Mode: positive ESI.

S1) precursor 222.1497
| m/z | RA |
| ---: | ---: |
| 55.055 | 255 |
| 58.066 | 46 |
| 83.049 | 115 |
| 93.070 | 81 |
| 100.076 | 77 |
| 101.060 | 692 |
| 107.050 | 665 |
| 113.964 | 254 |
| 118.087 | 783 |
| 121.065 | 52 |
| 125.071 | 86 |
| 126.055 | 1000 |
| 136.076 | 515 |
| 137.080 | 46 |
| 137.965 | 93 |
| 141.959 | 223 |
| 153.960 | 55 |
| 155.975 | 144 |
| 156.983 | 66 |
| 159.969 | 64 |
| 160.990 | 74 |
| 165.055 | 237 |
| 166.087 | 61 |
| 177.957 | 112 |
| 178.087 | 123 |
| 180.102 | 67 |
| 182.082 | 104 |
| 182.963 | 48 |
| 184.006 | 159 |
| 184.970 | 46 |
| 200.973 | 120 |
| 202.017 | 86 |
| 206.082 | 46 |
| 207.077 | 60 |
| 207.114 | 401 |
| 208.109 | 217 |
Ion formula probably C13H20NO2+. RT 78 s.
Fragment ions: 55.055 C4H7+; 58.066 C3H8N+; 83.049 C5H7O+; 93.070 C7H9+; 100.076 C5H10NO+; 101.060 C5H9O2+; 107.050 C7H7O+; 118.087 C5H12NO2+; 121.065 C8H9O+; 126.055 C6H8NO2+ (C7H12 lost); 136.076 C8H10NO+ (C5H10O lost); 166.087 C9H12NO2+ (C4H8 lost); 178.087 C10H12NO2+ (C3H8 lost); 180.102 C10H14NO2+ (C3H6 lost)

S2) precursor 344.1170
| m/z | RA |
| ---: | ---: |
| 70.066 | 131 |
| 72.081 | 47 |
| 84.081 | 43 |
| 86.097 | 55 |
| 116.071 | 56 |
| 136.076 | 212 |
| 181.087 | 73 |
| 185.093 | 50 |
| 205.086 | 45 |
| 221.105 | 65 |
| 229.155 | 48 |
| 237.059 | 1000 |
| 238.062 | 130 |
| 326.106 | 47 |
Small ions: 136.076 C8H10NO+, 116.071 C5H10NO2+, 86.097 C5H12N+, 70.066 C4H8N+. Often a marker: 136.076 (tyrosine immonium); isomers are possible. Candidate ion formulas, none certain: C17H19N3O3P+ (score 0.10, explains 90%). RT 74 s.

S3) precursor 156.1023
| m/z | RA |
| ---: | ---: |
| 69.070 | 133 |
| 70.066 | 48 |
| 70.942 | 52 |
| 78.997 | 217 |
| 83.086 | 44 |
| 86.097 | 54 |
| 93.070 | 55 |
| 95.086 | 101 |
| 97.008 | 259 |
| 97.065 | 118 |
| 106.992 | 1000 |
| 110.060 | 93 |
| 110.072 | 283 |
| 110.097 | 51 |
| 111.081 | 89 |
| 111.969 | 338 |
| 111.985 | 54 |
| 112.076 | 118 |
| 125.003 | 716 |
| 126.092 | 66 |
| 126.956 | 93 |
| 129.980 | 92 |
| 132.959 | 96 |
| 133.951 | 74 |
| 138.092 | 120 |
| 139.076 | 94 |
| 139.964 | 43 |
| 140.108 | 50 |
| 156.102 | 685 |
The ion is C8H14NO2+. Another ion of the same compound would help confirm this. Much of the strong signal is not assigned to this ion. RT 72 s.

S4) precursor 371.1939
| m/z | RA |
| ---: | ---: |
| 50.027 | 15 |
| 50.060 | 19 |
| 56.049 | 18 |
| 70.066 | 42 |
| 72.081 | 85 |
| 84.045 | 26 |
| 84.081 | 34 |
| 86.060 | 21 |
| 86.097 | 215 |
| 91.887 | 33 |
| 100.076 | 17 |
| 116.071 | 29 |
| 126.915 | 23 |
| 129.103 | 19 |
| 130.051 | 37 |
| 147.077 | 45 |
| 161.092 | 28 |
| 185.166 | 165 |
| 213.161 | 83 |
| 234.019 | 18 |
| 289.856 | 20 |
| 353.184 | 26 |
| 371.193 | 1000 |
Ion formula probably C16H27N4O6+. Another ion of the same compound would help confirm this. RT 76 s.
Fragment ions: 56.049 C3H6N+; 70.066 C4H8N+; 72.081 C4H10N+; 84.045 C4H6NO+; 84.081 C5H10N+; 86.060 C4H8NO+; 86.097 C5H12N+; 100.076 C5H10NO+; 116.071 C5H10NO2+; 129.103 C6H13N2O+; 130.051 C5H8NO3+; 147.077 C5H11N2O3+; 161.092 C6H13N2O3+; 185.166 C10H21N2O+; 213.161 C11H21N2O2+; 353.184 C16H25N4O5+ (H2O lost); 371.193 C16H27N4O6+ (precursor)

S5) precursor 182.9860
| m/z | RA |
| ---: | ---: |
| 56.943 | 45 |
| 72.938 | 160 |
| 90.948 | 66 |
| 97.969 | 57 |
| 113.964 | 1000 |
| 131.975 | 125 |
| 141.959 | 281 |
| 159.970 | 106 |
Reads as inorganic or metal-containing ion. RT 71 s.

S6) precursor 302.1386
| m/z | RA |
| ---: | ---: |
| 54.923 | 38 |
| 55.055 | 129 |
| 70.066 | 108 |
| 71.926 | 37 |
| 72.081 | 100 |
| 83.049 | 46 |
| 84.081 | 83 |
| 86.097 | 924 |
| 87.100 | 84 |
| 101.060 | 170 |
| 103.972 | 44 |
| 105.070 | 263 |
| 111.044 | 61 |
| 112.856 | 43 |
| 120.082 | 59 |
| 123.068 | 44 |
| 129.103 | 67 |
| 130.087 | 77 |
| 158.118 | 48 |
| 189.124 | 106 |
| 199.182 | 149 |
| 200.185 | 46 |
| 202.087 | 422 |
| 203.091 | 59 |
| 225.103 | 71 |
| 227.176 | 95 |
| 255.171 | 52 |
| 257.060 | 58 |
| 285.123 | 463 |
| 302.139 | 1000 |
Small ions: 158.118 C8H16NO2+, 130.087 C6H12NO2+, 129.103 C6H13N2O+, 120.082 C8H10N+, 111.044 C6H7O2+, 105.070 C8H9+, 101.060 C5H9O2+, 86.097 C5H12N+, 84.081 C5H10N+, 83.049 C5H7O+, 72.081 C4H10N+, 70.066 C4H8N+, 55.055 C4H7+. Often a marker: 86.097 (leucine or isoleucine immonium); isomers are possible. RT 77 s.

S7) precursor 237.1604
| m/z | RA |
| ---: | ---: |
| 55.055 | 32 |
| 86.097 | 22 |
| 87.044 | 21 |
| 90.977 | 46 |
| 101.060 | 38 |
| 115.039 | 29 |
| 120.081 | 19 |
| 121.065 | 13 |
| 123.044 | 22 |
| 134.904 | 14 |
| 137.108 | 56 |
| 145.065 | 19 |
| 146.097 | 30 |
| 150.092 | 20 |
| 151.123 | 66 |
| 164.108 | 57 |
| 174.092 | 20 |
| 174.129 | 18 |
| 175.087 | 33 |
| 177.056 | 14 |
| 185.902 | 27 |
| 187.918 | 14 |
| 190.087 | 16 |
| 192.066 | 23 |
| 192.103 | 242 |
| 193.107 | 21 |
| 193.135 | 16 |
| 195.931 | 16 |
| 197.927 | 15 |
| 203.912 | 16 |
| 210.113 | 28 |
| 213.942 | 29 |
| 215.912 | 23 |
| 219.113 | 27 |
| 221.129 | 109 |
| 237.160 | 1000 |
Ion formula probably C13H21N2O2+. RT 74 s.
Fragment ions: 55.055 C4H7+; 86.097 C5H12N+; 87.044 C4H7O2+; 101.060 C5H9O2+; 120.081 C8H10N+; 121.065 C8H9O+; 123.044 C7H7O2+; 137.108 C8H13N2+; 145.065 C10H9O+ (C3H12N2O lost); 146.097 C10H12N+ (C3H9NO2 lost); 150.092 C9H12NO+ (C4H9NO lost); 151.123 C9H15N2+ (C4H6O2 lost); 164.108 C10H14NO+ (C3H7NO lost); 174.092 C11H12NO+ (C2H9NO lost); 174.129 C12H16N+ (CH5NO2 lost); 175.087 C10H11N2O+ (C3H10O lost); 192.103 C11H14NO2+ (C2H7N lost); 193.135 C11H17N2O+ (C2H4O lost); 221.129 C12H17N2O2+ (CH4 lost); 237.160 C13H21N2O2+ (precursor)

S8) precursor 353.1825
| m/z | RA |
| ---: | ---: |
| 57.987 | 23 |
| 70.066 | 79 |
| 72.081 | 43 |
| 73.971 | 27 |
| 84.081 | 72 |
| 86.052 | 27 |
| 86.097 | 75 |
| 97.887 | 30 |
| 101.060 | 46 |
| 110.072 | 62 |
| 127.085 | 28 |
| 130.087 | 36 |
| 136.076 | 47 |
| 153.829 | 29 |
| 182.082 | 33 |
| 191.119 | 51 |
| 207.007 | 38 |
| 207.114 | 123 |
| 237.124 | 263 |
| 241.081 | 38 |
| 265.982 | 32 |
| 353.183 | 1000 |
Small ions: 136.076 C8H10NO+, 130.087 C6H12NO2+, 110.072 C5H8N3+, 101.060 C5H9O2+, 86.097 C5H12N+, 84.081 C5H10N+, 72.081 C4H10N+, 70.066 C4H8N+. Often a marker: 136.076 (tyrosine immonium), 110.072 (histidine immonium), 86.097 (leucine or isoleucine immonium); isomers are possible. Candidate ion formulas, none certain: C16H25N4O5+ (score 0.11, explains 69%). RT 71 s.

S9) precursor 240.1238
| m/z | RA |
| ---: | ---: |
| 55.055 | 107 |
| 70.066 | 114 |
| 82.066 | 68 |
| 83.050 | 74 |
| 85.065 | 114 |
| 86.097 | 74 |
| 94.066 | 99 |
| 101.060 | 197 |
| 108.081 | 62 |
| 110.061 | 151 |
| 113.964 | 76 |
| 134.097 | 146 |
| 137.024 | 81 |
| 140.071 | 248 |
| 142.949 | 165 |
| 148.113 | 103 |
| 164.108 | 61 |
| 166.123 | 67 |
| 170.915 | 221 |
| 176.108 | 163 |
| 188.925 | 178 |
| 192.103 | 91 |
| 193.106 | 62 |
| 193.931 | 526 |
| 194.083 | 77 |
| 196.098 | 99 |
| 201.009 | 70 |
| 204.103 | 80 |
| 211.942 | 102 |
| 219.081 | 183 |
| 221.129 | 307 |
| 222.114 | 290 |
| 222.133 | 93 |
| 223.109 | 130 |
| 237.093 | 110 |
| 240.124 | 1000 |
The ion is C12H18NO4+. This scan alone may not settle the call. RT 71 s.
Fragment ions: 55.055 C4H7+; 70.066 C4H8N+; 82.066 C5H8N+; 83.050 C5H7O+; 85.065 C5H9O+; 86.097 C5H12N+; 94.066 C6H8N+; 101.060 C5H9O2+; 108.081 C7H10N+; 110.061 C6H8NO+; 134.097 C9H12N+; 137.024 C7H5O3+; 140.071 C7H10NO2+; 148.113 C10H14N+ (C2H4O4 lost); 164.108 C10H14NO+ (C2H4O3 lost); 166.123 C10H16NO+ (C2H2O3 lost); 176.108 C11H14NO+ (CH2O2 + H2O lost); 192.103 C11H14NO2+ (CH4O2 lost); 194.083 C10H12NO3+ (C2H6O lost); 196.098 C10H14NO3+ (C2H4O lost); 204.103 C12H14NO2+ (2 H2O lost); 222.114 C12H16NO3+ (H2O lost); 240.124 C12H18NO4+ (precursor)

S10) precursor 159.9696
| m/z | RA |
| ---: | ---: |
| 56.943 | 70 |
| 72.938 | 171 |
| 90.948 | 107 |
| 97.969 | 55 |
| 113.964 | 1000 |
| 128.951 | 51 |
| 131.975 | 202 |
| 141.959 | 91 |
Reads as inorganic or metal-containing ion. RT 68 s.

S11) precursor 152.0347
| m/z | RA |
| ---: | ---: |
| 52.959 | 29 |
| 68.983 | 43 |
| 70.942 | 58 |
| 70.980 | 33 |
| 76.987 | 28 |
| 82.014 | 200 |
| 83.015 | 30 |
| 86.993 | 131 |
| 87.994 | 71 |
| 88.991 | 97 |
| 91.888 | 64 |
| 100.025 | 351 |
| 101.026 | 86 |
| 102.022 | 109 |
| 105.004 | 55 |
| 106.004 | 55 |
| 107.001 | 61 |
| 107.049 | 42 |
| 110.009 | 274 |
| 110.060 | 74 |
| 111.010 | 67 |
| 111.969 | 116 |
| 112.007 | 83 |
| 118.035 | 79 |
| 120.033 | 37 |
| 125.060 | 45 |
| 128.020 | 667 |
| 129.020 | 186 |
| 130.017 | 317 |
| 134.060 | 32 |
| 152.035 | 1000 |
Unassigned. RT 77 s.

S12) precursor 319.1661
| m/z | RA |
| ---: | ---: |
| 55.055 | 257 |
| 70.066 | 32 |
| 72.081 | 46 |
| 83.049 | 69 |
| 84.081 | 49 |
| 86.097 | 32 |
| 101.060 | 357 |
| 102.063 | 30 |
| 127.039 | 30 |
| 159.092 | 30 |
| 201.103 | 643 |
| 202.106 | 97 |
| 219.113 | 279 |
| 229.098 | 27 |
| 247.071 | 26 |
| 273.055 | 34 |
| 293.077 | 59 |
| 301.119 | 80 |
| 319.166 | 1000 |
Ion formula probably C17H23N2O4+. The call may need more than this one scan. RT 73 s.
Fragment ions: 55.055 C4H7+; 70.066 C4H8N+; 72.081 C4H10N+; 83.049 C5H7O+; 84.081 C5H10N+; 86.097 C5H12N+; 101.060 C5H9O2+; 127.039 C6H7O3+; 159.092 C10H11N2+; 201.103 C12H13N2O+; 219.113 C12H15N2O2+; 229.098 C13H13N2O2+ (C4H10O2 lost); 319.166 C17H23N2O4+ (precursor)

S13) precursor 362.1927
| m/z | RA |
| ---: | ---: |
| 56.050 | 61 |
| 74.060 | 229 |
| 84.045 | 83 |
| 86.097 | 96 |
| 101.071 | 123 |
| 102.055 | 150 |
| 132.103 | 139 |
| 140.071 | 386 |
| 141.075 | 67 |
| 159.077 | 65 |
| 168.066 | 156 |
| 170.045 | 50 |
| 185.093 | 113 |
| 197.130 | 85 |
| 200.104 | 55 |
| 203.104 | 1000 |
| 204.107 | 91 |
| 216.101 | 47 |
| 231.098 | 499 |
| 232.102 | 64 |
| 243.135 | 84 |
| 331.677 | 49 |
Tentatively Thr-Glu-Ile, CCC(C)C(NC(=O)C(CCC(=O)O)NC(=O)C(N)C(C)O)C(=O)O or a related isomer (C15H27N3O7, [M+H]+). Likely class: Polypeptides. RT 76 s.
Fragment ions: 56.050 C3H6N+; 74.060 C3H8NO+; 84.045 C4H6NO+; 86.097 C5H12N+; 101.071 C4H9N2O+; 102.055 C4H8NO2+; 132.103 C6H14NO2+; 140.071 C7H10NO2+; 159.077 C6H11N2O3+; 168.066 C8H10NO3+; 170.045 C7H8NO4+; 185.093 C8H13N2O3+; 197.130 C10H17N2O2+; 200.104 C8H14N3O3+; 203.104 C8H15N2O4+; 231.098 C9H15N2O5+; 243.135 C11H19N2O4+
Candidates for C15H27N3O7 [M+H]+, with the chance of each: Thr-Glu-Leu, CC(C)CC(NC(=O)C(CCC(=O)O)NC(=O)C(N)C(C)O)C(=O)O (25%); Thr-Glu-Ile, CCC(C)C(NC(=O)C(CCC(=O)O)NC(=O)C(N)C(C)O)C(=O)O (9%); something else (66%)

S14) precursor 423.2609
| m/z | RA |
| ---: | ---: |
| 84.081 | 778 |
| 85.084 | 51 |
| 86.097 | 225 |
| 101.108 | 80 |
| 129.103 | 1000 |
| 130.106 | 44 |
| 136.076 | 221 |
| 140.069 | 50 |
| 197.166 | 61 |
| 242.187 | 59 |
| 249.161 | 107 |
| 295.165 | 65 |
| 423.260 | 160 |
Tentatively Lys-Leu-Tyr, CC(C)CC(NC(=O)C(N)CCCCN)C(=O)NC(Cc1ccc(O)cc1)C(=O)O or a related isomer (C21H34N4O5, [M+H]+). Likely class: Polypeptides. RT 75 s.
Fragment ions: 84.081 C5H10N+; 86.097 C5H12N+; 101.108 C5H13N2+; 129.103 C6H13N2O+; 136.076 C8H10NO+; 197.166 C11H21N2O+; 242.187 C12H24N3O2+; 249.161 C14H21N2O2+; 295.165 C15H23N2O4+; 423.260 C21H35N4O5+ (precursor)
Candidates for C21H34N4O5 [M+H]+, with the chance of each: Lys-Leu-Tyr, CC(C)CC(NC(=O)C(N)CCCCN)C(=O)NC(Cc1ccc(O)cc1)C(=O)O (24%); Lys-Ile-Tyr, CCC(C)C(NC(=O)C(N)CCCCN)C(=O)NC(Cc1ccc(O)cc1)C(=O)O (13%); Leu-Lys-Tyr, CC(C)CC(N)C(=O)NC(CCCCN)C(=O)NC(Cc1ccc(O)cc1)C(=O)O (11%); something else (52%)

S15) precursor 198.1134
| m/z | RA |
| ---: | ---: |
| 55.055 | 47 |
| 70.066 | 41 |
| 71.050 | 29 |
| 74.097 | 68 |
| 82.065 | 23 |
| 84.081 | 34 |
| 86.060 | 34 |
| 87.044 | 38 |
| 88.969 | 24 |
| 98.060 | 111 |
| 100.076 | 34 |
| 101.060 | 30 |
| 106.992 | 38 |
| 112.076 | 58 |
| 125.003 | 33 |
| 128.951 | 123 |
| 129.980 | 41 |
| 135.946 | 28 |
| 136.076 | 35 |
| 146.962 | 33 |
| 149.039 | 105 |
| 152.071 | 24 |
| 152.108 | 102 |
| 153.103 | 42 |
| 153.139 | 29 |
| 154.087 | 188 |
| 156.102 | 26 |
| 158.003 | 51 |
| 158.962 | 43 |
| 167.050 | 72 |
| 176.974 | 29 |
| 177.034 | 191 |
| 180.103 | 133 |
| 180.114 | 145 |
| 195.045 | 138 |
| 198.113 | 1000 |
Ion formula probably C10H16NO3+. Another ion of the same compound would help confirm this. RT 69 s.

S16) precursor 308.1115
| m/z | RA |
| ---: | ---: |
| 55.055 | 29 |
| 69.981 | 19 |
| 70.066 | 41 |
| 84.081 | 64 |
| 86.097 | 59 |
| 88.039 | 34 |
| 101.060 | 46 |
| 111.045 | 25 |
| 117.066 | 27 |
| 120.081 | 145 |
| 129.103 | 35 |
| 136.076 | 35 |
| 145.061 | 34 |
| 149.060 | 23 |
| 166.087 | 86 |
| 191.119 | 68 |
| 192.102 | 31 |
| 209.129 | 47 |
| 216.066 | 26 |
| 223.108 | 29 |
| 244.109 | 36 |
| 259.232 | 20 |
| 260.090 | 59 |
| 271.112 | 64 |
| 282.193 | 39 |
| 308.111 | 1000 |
Ion formula probably C13H19NNaO6+. Another ion of the same compound would help confirm this. RT 70 s.
Fragment ions: 55.055 C4H7+; 70.066 C4H8N+; 84.081 C5H10N+; 86.097 C5H12N+; 88.039 C3H6NO2+; 101.060 C5H9O2+; 111.045 C6H7O2+; 120.081 C8H10N+; 136.076 C8H10NO+; 149.060 C9H9O2+; 166.087 C9H12NO2+; 192.102 C11H14NO2+; 216.066 C12H10NO3+ (CH9NaO3 lost); 260.090 C12H15NNaO4+ (CH4O2 lost); 308.111 C13H19NNaO6+ (precursor)

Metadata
Sample origin: Homo sapiens
Acquired on: Q Exactive
Treatment: vegan diet
Method: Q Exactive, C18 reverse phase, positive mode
Material: feces
Material form: aqueous
Extract: methanol-water (1:1)
Title: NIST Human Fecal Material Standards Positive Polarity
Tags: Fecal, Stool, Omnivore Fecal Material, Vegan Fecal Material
